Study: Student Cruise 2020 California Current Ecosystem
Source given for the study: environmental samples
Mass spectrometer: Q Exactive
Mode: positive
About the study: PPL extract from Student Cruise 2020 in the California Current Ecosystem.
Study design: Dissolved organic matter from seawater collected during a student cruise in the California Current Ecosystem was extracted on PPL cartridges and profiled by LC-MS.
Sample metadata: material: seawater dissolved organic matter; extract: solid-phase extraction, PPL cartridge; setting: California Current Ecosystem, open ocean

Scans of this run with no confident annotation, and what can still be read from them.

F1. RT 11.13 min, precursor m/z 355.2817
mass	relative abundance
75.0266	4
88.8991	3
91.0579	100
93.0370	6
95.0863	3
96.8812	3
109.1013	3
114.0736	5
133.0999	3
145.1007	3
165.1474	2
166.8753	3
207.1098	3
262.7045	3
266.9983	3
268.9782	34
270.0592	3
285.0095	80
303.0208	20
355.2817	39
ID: The ion is C19H40NaO4+. This ion alone may not settle the call. Some main peaks are unassigned, so the spectrum may be mixed.

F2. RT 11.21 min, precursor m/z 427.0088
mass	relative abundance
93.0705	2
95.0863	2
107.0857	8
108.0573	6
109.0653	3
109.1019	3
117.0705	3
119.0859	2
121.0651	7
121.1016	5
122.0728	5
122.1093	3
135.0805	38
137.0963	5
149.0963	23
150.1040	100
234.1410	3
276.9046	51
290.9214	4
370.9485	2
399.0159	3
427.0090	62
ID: Small ions: 149.0963 C10H13O+, 135.0805 C9H11O+, 121.0651 C8H9O+, 107.0857 C8H11+.

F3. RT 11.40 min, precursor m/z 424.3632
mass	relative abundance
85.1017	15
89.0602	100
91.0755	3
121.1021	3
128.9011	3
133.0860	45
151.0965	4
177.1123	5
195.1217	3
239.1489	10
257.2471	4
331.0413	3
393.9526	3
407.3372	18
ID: Precursor loses NH3 to 407.3372. Likely Laureth-5, CCCCCCCCCCCCOCCOCCOCCOCCOCCO or a close isomer (C22H46O6, [M+NH4]+). Class: Organooxygen compounds. Confidence 0.81.
Candidates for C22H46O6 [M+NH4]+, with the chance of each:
  Laureth-5, CCCCCCCCCCCCOCCOCCOCCOCCOCCO, p=81%
  other, p=19%

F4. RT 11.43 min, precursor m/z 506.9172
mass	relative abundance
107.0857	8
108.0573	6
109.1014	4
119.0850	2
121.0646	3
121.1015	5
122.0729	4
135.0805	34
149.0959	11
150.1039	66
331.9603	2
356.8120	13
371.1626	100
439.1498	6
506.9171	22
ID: Small ions: 135.0805 C9H11O+, 107.0857 C8H11+.

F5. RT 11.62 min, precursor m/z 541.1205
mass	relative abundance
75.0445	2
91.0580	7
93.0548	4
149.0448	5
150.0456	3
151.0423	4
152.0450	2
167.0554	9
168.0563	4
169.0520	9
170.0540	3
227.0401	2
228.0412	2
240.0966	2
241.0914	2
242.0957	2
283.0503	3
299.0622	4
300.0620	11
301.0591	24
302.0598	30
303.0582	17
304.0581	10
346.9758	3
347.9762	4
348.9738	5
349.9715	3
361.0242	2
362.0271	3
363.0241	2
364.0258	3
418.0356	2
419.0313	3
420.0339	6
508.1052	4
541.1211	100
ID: Small ions: 149.0448 C5H9O5+, 93.0548 C3H9O3+, 75.0445 C3H7O2+. Candidate ion formulas, none certain: C25H25N4O6S2+ (score 0.08, explains 96%).

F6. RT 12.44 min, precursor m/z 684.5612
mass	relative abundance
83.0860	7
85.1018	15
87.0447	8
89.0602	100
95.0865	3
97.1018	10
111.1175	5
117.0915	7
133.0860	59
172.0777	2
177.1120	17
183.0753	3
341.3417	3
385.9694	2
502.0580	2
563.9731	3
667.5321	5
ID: Fragments: 117.0915 C6H13O2+, 111.1175 C8H15+, 97.1018 C7H13+, 87.0447 C4H7O2+, 85.1018 C6H13+, 83.0860 C6H11+. Likely CCCCCCCCCCCCCCCCCCOCCOCCOCCOCCOCCOCCOCCOCCOCCO or a close isomer (C36H74O10, [M+NH4]+). Class: Organooxygen compounds. Confidence 0.73.
Candidates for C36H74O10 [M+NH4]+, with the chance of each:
  CCCCCCCCCCCCCCCCCCOCCOCCOCCOCCOCCOCCOCCOCCOCCO, p=73%
  other, p=27%

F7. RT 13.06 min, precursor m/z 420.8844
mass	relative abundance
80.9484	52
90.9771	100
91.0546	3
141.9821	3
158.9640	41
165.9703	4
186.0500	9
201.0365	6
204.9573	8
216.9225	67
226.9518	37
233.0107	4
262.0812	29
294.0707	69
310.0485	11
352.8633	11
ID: Reads as salt cluster ion (C5H5O10ClNa7+). Confidence 0.51.
